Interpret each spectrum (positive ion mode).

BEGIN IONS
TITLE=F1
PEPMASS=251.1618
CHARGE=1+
93.070 40 C7H9+ loss of C6H15NaO3
105.070 34 C8H9+ loss of C5H15NaO3
107.086 42 C8H11+ loss of C5H13NaO3
109.065 30 C7H9O+ loss of C6H15NaO2
151.112 27 C10H15O+ loss of C3H9NaO2
207.137 25
233.152 29 C13H22NaO2+ loss of H2O
233.165 30
234.147 27
251.162 999 C13H24NaO3+ (precursor)
END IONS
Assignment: Best ion formula, uncertain: C13H24NaO3+. A better scan would help confirm this. Eluted at 3.7 min.

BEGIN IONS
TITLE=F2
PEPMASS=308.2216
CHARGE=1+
95.086 122 C7H11+
99.044 137 C5H7O2+
123.081 176 C8H11O+ loss of C10H19NO2
125.096 154 C8H13O+ loss of C10H17NO2
149.096 119 C10H13O+ loss of C8H17NO2
163.112 146 C11H15O+ loss of C7H15NO2
273.185 128 C18H25O2+ loss of H2O + NH3
290.211 261
291.195 190 C18H27O3+ loss of NH3
308.222 999 C18H30NO3+ (precursor)
END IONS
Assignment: Composition C18H30NO3+; not identified further. Eluted at 3.5 min.

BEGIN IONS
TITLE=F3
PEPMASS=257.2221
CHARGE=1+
67.055 169 C5H7+ loss of C9H22N2O2
81.070 284 C6H9+ loss of C8H20N2O2
93.070 167 C7H9+ loss of C7H20N2O2
95.086 170 C7H11+ loss of C7H18N2O2
149.132 373 C11H17+ loss of C3H12N2O2
159.117 146
177.127 235
195.138 470
212.164 999 C12H22NO2+ loss of C2H7N
217.081 273
END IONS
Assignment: Best ion formula, uncertain: C14H29N2O2+. This ion alone may not settle the call. Eluted at 3.6 min.

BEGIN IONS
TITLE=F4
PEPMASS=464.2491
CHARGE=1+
97.101 238 C7H13+
111.081 183 C7H11O+
125.096 362 C8H13O+
139.075 824 C8H11O2+
167.070 453 C9H11O3+
189.112 242 C9H17O4+
227.127 999 C12H19O4+
241.107 197 C12H17O5+
245.138 619 C12H21O5+
411.201 202 C21H31O8+ loss of 2 H2O + NH3
END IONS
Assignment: Best ion formula, uncertain: C21H38NO10+. Eluted at 3.6 min.

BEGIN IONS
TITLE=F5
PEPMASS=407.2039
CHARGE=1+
59.050 145 C3H7O+
83.050 154 C5H7O+
111.044 191 C6H7O2+
125.096 239 C8H13O+
189.112 260 C9H17O4+
203.091 377 C9H15O5+
227.127 642 C12H19O4+ loss of C8H13NaO3
245.138 470 C12H21O5+ loss of C8H11NaO2
251.125 999 C12H20NaO4+ loss of C8H12O3
407.202 594 C20H32NaO7+ (precursor)
END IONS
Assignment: Ion C20H32NaO7+, likely [M+Na]+ of C20H32O7; structure open. A better scan would help confirm this. Eluted at 3.5 min.

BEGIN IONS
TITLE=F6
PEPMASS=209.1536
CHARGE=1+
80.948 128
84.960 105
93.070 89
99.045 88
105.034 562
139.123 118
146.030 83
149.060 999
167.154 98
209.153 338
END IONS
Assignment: Best ion formula, uncertain: C13H21O2+. Much of the strong signal is not assigned to this ion. Eluted at 3.8 min.

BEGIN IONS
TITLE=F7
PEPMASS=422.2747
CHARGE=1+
97.102 659 C7H13+
107.086 231 C8H11+
125.096 990 C8H13O+
171.101 262 C9H15O3+
189.112 729 C9H17O4+
217.143 539 C11H21O4+
227.128 431 C12H19O4+ loss of C8H21NO4
245.138 660 C12H21O5+ loss of C8H19NO3
369.227 257 C20H33O6+ loss of 2 H2O + NH3
387.237 999 C20H35O7+ loss of H2O + NH3
END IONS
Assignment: Best ion formula, uncertain: C20H40NO8+. Eluted at 3.9 min.

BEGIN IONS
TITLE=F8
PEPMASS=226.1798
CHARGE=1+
81.070 298 C6H9+ loss of C7H15NO2
83.086 256 C6H11+ loss of C7H13NO2
90.977 999
95.086 252 C7H11+ loss of C6H13NO2
107.086 255 C8H11+ loss of C5H13NO2
109.101 278 C8H13+ loss of C5H11NO2
121.101 231 C9H13+ loss of C4H11NO2
180.174 527 C12H22N+ loss of CH2O2
209.153 290 C13H21O2+ loss of NH3
226.180 548 C13H24NO2+ (precursor)
END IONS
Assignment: Best ion formula, uncertain: C13H24NO2+. Eluted at 3.8 min.

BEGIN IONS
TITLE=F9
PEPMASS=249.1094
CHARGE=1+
91.887 68
93.070 105 C7H9+ loss of C5H9NaO4
95.086 71 C7H11+ loss of C5H7NaO4
99.044 58 C5H7O2+ loss of C7H11NaO2
107.086 68 C8H11+ loss of C4H7NaO4
123.081 67 C8H11O+ loss of C4H7NaO3
124.087 118
125.090 62
149.096 54 C10H13O+ loss of C2H5NaO3
249.109 999 C12H18NaO4+ (precursor)
END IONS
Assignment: Ion C12H18NaO4+, likely [M+Na]+ of C12H18O4; structure open. This ion alone may not settle the call. Eluted at 3.6 min.

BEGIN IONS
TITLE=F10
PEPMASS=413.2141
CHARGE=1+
74.097 191
95.086 150 C7H11+
107.086 164 C8H11+
125.096 244 C8H13O+
135.080 167 C9H11O+
149.096 129 C10H13O+
163.112 125 C11H15O+
183.101 124 C10H15O3+
351.216 277
413.214 999 C19H34NaO8+ (precursor)
END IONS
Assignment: Best ion formula, uncertain: C19H34NaO8+. This ion alone may not settle the call. Eluted at 3.7 min.

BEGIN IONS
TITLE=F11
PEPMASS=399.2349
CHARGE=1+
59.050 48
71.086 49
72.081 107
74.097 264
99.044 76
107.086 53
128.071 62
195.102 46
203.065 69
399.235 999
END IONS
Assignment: Small ions: 128.071 C6H10NO2+, 107.086 C8H11+, 99.044 C5H7O2+, 74.097 C4H12N+. No formula scored well. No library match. Eluted at 3.7 min.

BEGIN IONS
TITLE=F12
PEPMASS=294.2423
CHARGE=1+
81.070 141 C6H9+
93.070 132 C7H9+
95.086 200 C7H11+ loss of C11H21NO2
107.086 155 C8H11+ loss of C10H21NO2
121.101 184 C9H13+ loss of C9H19NO2
125.060 260 C7H9O2+ loss of C11H23N
127.112 235 C8H15O+ loss of C10H17NO
163.112 135 C11H15O+ loss of C7H17NO
191.106 139
209.117 999
END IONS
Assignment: Ion C18H32NO2+, likely [M+NH4]+ of C18H28O2; structure open. Eluted at 3.5 min.

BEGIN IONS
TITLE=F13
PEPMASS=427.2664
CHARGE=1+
59.050 92 C3H7O+
74.097 104
83.050 86 C5H7O+
91.889 71
99.044 101 C5H7O2+
107.086 79 C8H11+
125.096 100 C8H13O+
127.075 125 C7H11O2+
145.101 71 C11H13+
427.266 999 C21H40NaO7+ (precursor)
END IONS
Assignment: Best ion formula, uncertain: C21H40NaO7+. This ion alone may not settle the call. Eluted at 3.7 min.

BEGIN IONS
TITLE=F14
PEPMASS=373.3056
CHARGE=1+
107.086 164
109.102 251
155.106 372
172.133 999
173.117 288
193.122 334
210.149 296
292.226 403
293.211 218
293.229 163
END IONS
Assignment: Small ions: 173.117 C9H17O3+, 172.133 C9H18NO2+, 109.102 C8H13+, 107.086 C8H11+. No formula scored well. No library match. Eluted at 3.7 min.

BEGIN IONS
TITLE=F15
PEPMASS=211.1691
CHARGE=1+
81.070 207 C6H9+ loss of C7H14O2
93.070 244 C7H9+ loss of C6H14O2
99.044 390 C5H7O2+ loss of C8H16
105.034 563
107.086 195 C8H11+ loss of C5H12O2
119.086 152
133.101 280 C10H13+ loss of C3H10O2
135.117 526 C10H15+ loss of C3H8O2
149.060 999
175.148 270 C13H19+ loss of 2 H2O
END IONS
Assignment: Ion C13H23O2+, likely [M+H]+ of C13H22O2; structure open. Eluted at 3.7 min.
Possible structures for C13H22O2 [M+H]+ (probability): 4-(4-hydroxy-2,6,6-trimethylcyclohexen-1-yl)butan-2-one, CC(=O)CCC1=C(C)CC(O)CC1(C)C (10%); C=C1CCC(O)C(C)(C)C1CCC(C)=O (7%); CC(=O)CCC1C2(C)CCC(O2)C1(C)C (5%); not listed (78%)

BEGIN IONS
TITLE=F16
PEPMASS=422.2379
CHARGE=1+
83.086 433 C6H11+
111.081 221 C7H11O+
157.086 276 C8H13O3+
175.096 372 C8H15O4+
213.112 999 C11H17O4+
217.107 369 C10H17O5+
227.127 380 C12H19O4+ loss of C7H17NO5
231.122 394 C11H19O5+ loss of C8H17NO4
245.138 296 C12H21O5+ loss of C7H15NO4
387.201 507 C19H31O8+ loss of H2O + NH3
END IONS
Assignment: Best ion formula, uncertain: C19H36NO9+. Eluted at 3.6 min.

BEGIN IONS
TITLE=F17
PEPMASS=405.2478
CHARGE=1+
55.055 261 C4H7+
97.102 803 C7H13+
107.086 273 C8H11+
125.096 999 C8H13O+
171.101 307 C9H15O3+
189.112 472 C9H17O4+
217.143 339 C11H21O4+ loss of C9H16O4
227.127 348 C12H19O4+ loss of C8H18O4
245.138 375 C12H21O5+ loss of C8H16O3
387.237 425
END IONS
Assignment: Best ion formula, uncertain: C20H37O8+. Eluted at 3.9 min.

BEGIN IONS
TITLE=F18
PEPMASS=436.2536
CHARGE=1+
83.086 429 C6H11+
125.096 376 C8H13O+
157.086 299 C8H13O3+
175.096 431 C8H15O4+
189.112 403 C9H17O4+
213.112 679 C11H17O4+
227.127 842 C12H19O4+
231.122 999 C11H19O5+
245.138 924 C12H21O5+ loss of C8H17NO4
401.216 414 C20H33O8+ loss of H2O + NH3
END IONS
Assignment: Best ion formula, uncertain: C20H38NO9+. Eluted at 3.8 min.

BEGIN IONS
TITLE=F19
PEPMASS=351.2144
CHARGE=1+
90.977 24
99.044 67 C5H7O2+
107.086 35 C8H11+
109.065 38 C7H9O+
123.080 32 C8H11O+
135.080 27 C9H11O+
153.091 157 C9H13O2+ loss of C9H19NaO3
193.122 49 C12H17O2+ loss of C6H15NaO3
211.133 86 C12H19O3+ loss of C6H13NaO2
351.214 999 C18H32NaO5+ (precursor)
END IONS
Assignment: Best ion formula, uncertain: C18H32NaO5+. Eluted at 3.6 min.

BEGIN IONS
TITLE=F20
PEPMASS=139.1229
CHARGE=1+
56.966 191
70.066 126 C4H8N+ loss of C4H7N
74.097 369 C4H12N+ loss of C4H3N
97.065 62
97.076 119 C5H9N2+ loss of C3H6
98.097 139 C6H12N+ loss of C2H3N
111.092 65 C6H11N2+ loss of C2H4
113.964 97
116.972 100
139.123 999 C8H15N2+ (precursor)
END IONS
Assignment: Best ion formula, uncertain: C8H15N2+. The call may need more than this one scan. Eluted at 3.9 min.

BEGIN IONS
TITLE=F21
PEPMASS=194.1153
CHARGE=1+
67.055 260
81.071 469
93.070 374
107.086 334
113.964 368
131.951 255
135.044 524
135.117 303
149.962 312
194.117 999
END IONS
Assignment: No formula scored well. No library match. Eluted at 3.5 min.

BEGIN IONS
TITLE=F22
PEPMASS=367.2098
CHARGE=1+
71.050 208 C4H7O+
93.070 177 C7H9+
99.044 711 C5H7O2+
109.065 331 C7H9O+
123.080 250 C8H11O+
125.060 221 C7H9O2+
165.091 240 C10H13O2+
183.101 223 C10H15O3+ loss of C8H17NaO3
219.005 787
367.208 999 C18H32NaO6+ (precursor)
END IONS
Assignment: Best ion formula, uncertain: C18H32NaO6+. Eluted at 3.5 min.

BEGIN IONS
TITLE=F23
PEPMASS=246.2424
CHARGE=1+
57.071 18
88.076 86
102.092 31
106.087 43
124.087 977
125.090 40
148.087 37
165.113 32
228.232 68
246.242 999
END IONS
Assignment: Composition C14H32NO2+; not identified further. Eluted at 3.7 min.

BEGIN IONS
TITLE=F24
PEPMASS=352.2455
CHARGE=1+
80.948 23
91.888 28
95.086 28 C7H11+
99.044 28 C5H7O2+
109.101 32 C8H13+
154.122 133 C9H16NO+ loss of C9H19NaO3
171.149 77
182.154 25 C11H20NO+ loss of C7H15NaO3
183.101 26 C10H15O3+ loss of C8H20NNaO
352.245 999 C18H35NNaO4+ (precursor)
END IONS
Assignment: Best ion formula, uncertain: C18H35NNaO4+. This ion alone may not settle the call. Eluted at 3.7 min.

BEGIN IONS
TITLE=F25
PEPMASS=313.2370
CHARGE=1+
67.055 410 C5H7+
74.097 999
81.070 375 C6H9+
93.070 250 C7H9+
95.086 217 C7H11+
109.101 497 C8H13+
125.096 278 C8H13O+ loss of C10H20O3
155.107 332 C9H15O2+ loss of C9H18O2
173.117 241 C9H17O3+ loss of C9H16O
277.216 292 C18H29O2+ loss of 2 H2O
END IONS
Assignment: Ion C18H33O4+, likely [M+H]+ of C18H32O4; structure open. Eluted at 3.9 min.

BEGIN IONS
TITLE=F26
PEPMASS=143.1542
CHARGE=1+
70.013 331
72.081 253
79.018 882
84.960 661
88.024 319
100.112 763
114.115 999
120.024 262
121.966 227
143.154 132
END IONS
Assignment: Ion C8H19N2+, likely [M+H]+ of C8H18N2; structure open. Much of the strong signal is not assigned to this ion. Eluted at 3.5 min.

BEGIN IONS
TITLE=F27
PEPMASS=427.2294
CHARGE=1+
59.050 200 C3H7O+
93.070 51 C7H9+
99.045 55 C5H7O2+
107.086 88 C8H11+
125.096 77 C8H13O+
211.094 260 C9H16NaO4+
217.143 82 C11H21O4+
267.120 72 C12H20NaO5+ loss of C8H16O3
369.194 48
427.230 999 C20H36NaO8+ (precursor)
END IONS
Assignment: Ion C20H36NaO8+, likely [M+Na]+ of C20H36O8; structure open. A better scan would help confirm this. Eluted at 3.8 min.

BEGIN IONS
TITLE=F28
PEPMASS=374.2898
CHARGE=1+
107.086 451 C8H11+
125.096 473 C8H13O+
127.112 339 C8H15O+
155.106 326 C9H15O2+
175.148 283 C13H19+ loss of C7H21NO5
193.158 547 C13H21O+ loss of C7H19NO4
211.169 688 C13H23O2+ loss of C7H17NO3
275.200 254 C18H27O2+ loss of C2H13NO3
293.211 999 C18H29O3+ loss of C2H11NO2
311.221 826 C18H31O4+ loss of C2H9NO
END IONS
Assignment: Ion C20H40NO5+, likely [M+NH4]+ of C20H36O5; structure open. A better scan would help confirm this. Eluted at 3.6 min.

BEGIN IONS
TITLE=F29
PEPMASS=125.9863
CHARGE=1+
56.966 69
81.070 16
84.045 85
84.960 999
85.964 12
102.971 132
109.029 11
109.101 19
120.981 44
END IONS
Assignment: Probably not a sample metabolite as such: calcium adduct ion, CaC3H4NO2+. Eluted at 3.9 min.

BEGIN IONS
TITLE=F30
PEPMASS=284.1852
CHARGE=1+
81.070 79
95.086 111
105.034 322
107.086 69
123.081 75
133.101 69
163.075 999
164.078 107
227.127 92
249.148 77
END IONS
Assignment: Best ion formula, uncertain: C15H26NO4+. Much of the strong signal is not assigned to this ion. Eluted at 3.7 min.

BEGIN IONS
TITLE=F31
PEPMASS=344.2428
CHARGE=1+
99.044 505 C5H7O2+
109.065 196 C7H9O+
127.112 300 C8H15O+
149.096 488 C10H13O+ loss of C8H21NO4
155.107 176 C9H15O2+ loss of C9H19NO3
205.122 684
223.133 999
291.195 562 C18H27O3+ loss of 2 H2O + NH3
309.205 751
310.209 231
END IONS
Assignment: Ion C18H34NO5+, likely [M+NH4]+ of C18H30O5; structure open. Eluted at 3.8 min.

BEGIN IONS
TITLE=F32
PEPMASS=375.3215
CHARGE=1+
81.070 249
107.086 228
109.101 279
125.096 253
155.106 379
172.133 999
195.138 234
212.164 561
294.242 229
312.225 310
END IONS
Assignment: Small ions: 172.133 C9H18NO2+, 155.106 C9H15O2+, 125.096 C8H13O+, 109.101 C8H13+, 107.086 C8H11+, 81.070 C6H9+. Tentative formulas, best first: C20H43N2O4+ 0.31. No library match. Eluted at 3.5 min.

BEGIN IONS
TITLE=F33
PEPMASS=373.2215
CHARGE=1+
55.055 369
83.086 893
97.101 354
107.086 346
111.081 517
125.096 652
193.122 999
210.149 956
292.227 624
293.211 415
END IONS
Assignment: Small ions: 125.096 C8H13O+, 111.081 C7H11O+, 107.086 C8H11+, 97.101 C7H13+, 83.086 C6H11+. No formula scored well. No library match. Eluted at 3.7 min.

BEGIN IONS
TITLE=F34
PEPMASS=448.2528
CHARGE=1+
81.070 160 C6H9+
97.102 262 C7H13+
123.081 506 C8H11O+
125.096 331 C8H13O+
187.096 227 C9H15O4+
189.112 294 C9H17O4+
227.128 999 C12H19O4+
243.122 283 C12H19O5+
245.138 372 C12H21O5+
413.217 272 C21H33O8+ loss of H2O + NH3
END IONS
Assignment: Best ion formula, uncertain: C21H38NO9+. Eluted at 3.8 min.

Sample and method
Organism: Homo sapiens
MS platform: Q Exactive
Study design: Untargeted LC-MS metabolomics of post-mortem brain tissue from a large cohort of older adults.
This injection: material: brain tissue
Project: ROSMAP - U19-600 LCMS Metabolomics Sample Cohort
